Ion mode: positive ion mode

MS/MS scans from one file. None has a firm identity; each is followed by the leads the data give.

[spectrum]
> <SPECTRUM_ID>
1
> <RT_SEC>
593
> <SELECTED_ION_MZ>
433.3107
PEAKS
• 59.050	0.521 (C3H7O+)
• 85.066	1.000 (C5H9O+)
• 91.055	0.180 (C7H7+)
• 93.071	0.194 (C7H9+)
• 95.087	0.145 (C7H11+)
• 96.862	0.176
• 119.087	0.503 (C9H11+)
• 121.102	0.249 (C9H13+)
• 125.097	0.253 (C8H13O+)
• 131.086	0.172 (C10H11+)
• 145.102	0.244 (C11H13+)
• 151.113	0.389 (C10H15O+)
• 157.103	0.240 (C12H13+)
• 433.313	0.163 (precursor)
Annotation: Ion formula probably C30H41O2+. (p = 0.81).
Chance of each structure for C30H42O3 [M+H-H2O]+: CC(C=CC=C(C)C=CC1=C(C)CC(O)CC1(C)C)=CC=CC=C(C)C=CC(=O)C(C)(C)O (0.06) | CC(C=CC=C(C)C=CC12OC1(C)CC(O)CC2(C)C)=CC=CC=C(C)C=CC=C(C)CO (in silico) (0.05) | none of these (0.89)

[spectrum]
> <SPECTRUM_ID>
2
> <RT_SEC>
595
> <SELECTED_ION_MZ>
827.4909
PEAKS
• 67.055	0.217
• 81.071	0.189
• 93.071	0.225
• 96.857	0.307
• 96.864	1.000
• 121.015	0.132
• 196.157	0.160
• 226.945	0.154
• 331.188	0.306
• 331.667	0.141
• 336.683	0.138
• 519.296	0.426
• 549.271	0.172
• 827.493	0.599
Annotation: By mass alone: 93.071 C7H9+, 81.071 C6H9+, 67.055 C5H7+.

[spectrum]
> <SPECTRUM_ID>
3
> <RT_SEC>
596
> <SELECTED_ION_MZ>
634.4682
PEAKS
• 67.055	0.685 (C5H7+)
• 79.055	0.906 (C6H7+)
• 81.071	0.765 (C6H9+)
• 91.055	0.421 (C7H7+)
• 93.071	0.996 (C7H9+)
• 95.086	0.556 (C7H11+)
• 96.864	0.380
• 105.071	0.294 (C8H9+)
• 107.087	0.399 (C8H11+)
• 109.102	0.318 (C8H13+)
• 119.086	0.333 (C9H11+)
• 121.102	0.581 (C9H13+)
• 307.228	1.000 (C19H31O3+)
• 501.360	0.852 (C31H49O5+)
Annotation: Ion formula probably C37H64NO7+.

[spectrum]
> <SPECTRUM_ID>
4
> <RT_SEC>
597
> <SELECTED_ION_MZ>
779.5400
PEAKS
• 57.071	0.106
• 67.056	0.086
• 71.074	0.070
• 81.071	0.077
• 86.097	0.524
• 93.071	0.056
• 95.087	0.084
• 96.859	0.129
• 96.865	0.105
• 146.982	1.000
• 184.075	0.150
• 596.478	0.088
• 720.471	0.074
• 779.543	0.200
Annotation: Likely the lipid PC 34:3 (C42H78NO8P, [M+Na]+). What was isolated is the M+1 isotope of that ion. (p = 0.86)

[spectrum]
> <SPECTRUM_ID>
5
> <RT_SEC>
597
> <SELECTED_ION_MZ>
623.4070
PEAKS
• 61.938	0.024
• 62.982	0.023
• 68.976	0.028
• 96.862	0.049
• 193.106	0.026
• 265.227	0.023
• 278.149	0.027
• 357.366	0.028
• 473.304	0.035 (C30H42NaO3+)
• 565.368	0.152
• 623.410	1.000 (precursor)
Annotation: Likely formula C40H56O4 ([M+Na]+, ion C40H56NaO4+). (p = 0.70).
Chance of each structure for C40H56O4 [M+Na]+: violaxanthin, CC(C=CC=C(C)C=CC12OC1(C)CC(O)CC2(C)C)=CC=CC=C(C)C=CC=C(C)C=CC12OC1(C)CC(O)CC2(C)C (0.12) | none of these (0.88)

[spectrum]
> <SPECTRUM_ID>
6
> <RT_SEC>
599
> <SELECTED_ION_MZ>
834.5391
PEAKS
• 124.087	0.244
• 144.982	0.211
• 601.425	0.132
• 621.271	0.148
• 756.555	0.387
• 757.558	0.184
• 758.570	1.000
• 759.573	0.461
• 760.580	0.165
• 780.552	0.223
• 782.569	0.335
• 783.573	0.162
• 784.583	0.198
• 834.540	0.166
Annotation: By mass alone: 124.087 C6H10N3+.
